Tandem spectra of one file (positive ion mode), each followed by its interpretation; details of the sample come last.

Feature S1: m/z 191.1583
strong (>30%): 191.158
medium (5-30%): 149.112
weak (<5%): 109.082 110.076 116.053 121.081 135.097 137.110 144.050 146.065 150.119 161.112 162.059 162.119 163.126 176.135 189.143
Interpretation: Losses from the precursor: C2H4 to 163.126, C3H6 to 149.112. Candidate ion formulas, none certain: C9H23N2S+, score 0.28. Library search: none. Elutes at 3.0 min.

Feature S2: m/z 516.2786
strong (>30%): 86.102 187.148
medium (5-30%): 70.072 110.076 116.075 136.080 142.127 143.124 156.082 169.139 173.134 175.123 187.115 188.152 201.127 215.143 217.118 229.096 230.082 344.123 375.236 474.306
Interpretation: Fragments with one fitting formula: 173.134 C13H17+, 156.082 C11H10N+. No formula scored well. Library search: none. Elutes at 3.0 min.

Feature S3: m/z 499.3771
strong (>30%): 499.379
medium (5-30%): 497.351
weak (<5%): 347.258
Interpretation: Ion formula probably C30H52NaO4+. This scan alone may not settle the call. Elutes at 7.9 min.

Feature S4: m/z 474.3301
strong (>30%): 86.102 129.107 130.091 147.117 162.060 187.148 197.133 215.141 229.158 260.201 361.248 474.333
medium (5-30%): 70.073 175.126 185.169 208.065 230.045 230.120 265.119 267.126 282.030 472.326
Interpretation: Ion formula probably C22H44N5O6+. Elutes at 2.9 min.

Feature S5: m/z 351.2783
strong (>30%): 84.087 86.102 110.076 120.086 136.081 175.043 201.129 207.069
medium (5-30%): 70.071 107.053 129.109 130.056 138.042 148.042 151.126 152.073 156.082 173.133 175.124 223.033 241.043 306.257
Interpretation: Losses from the precursor: CH3NO to 306.257. Fragments with one fitting formula: 156.082 C11H10N+. No formula scored well. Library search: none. Elutes at 3.3 min.

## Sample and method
Sample origin: Mus musculus
Instrument: impact
Study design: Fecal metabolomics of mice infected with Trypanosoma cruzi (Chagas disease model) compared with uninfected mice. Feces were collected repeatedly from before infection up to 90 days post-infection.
Sample: extract: 50% methanol; treatment: Trypanosoma cruzi infection (CL+Luc); latitude and longitude as deposited: 32.84 N, 117.26 W; time: day 10 post-infection; infection phase: post; health: Chagas disease (infected); material: feces; method: LC-MS C18 positive ESI, maXis Impact
